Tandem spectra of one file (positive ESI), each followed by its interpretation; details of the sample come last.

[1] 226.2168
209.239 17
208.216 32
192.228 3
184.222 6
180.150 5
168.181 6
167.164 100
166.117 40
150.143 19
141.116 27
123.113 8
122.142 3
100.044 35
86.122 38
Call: Ion formula probably C14H28NO+. A better scan would help confirm this. Much of the strong signal is not assigned to this ion. tR 4544 s.

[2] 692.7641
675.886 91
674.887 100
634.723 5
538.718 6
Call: Likely inorganic or metal-containing ion. tR 4555 s.

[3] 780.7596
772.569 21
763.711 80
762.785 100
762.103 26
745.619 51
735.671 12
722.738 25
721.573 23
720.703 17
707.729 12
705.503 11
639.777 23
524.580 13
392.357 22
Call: Ion formula probably C53H98NO2+. Much of the strong signal is not assigned to this ion. tR 4557 s.

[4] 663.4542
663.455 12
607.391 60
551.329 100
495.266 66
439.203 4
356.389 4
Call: Likely Tris(2,4-di-tert-butylphenyl)phosphate, CC(C)(C)c1ccc(OP(=O)(Oc2ccc(C(C)(C)C)cc2C(C)(C)C)Oc2ccc(C(C)(C)C)cc2C(C)(C)C)c(C(C)(C)C)c1 or a close isomer (C42H63O4P, [M+H]+). Likely class: Organic phosphoric acids and derivatives. tR 4560 s.
Peak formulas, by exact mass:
439.203 C26H32O4P+
495.266 C30H40O4P+
551.329 C34H48O4P+
607.391 C38H56O4P+
663.455 precursor
Possible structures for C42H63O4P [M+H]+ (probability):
49% Tris(2,4-di-tert-butylphenyl)phosphate, CC(C)(C)c1ccc(OP(=O)(Oc2ccc(C(C)(C)C)cc2C(C)(C)C)Oc2ccc(C(C)(C)C)cc2C(C)(C)C)c(C(C)(C)C)c1
4% tris(3,5-ditert-butylphenyl) phosphate, CC(C)(C)c1cc(OP(=O)(Oc2cc(C(C)(C)C)cc(C(C)(C)C)c2)Oc2cc(C(C)(C)C)cc(C(C)(C)C)c2)cc(C(C)(C)C)c1
47% something else

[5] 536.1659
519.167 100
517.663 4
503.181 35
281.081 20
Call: Likely siloxane background ion. A better scan would help confirm this. tR 4551 s.

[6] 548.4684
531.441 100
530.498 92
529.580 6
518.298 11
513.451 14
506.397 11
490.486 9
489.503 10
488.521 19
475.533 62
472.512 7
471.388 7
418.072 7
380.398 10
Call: Ion formula probably C34H62NO4+. A better scan would help confirm this. tR 4554 s.

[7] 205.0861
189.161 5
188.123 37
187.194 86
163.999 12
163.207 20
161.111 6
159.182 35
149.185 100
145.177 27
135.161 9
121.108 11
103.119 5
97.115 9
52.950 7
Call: Composition C12H13O3+; not identified further. A better scan would help confirm this. Much of the strong signal is not assigned to this ion. tR 4562 s.

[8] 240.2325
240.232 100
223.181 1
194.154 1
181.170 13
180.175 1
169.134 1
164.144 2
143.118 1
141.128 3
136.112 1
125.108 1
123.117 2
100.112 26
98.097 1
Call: Ion formula probably C15H30NO+. tR 4562 s.
Peak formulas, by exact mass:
100.112 C6H14N+
123.117 C9H15+
141.128 C9H17O+
240.232 precursor

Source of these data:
Species: Homo sapiens
MS platform: LTQ Orbitrap Velos
Time: 24 h
Method: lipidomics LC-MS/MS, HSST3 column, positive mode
Treatment: mock infection (control)
Material: primary lung fibroblasts
Study: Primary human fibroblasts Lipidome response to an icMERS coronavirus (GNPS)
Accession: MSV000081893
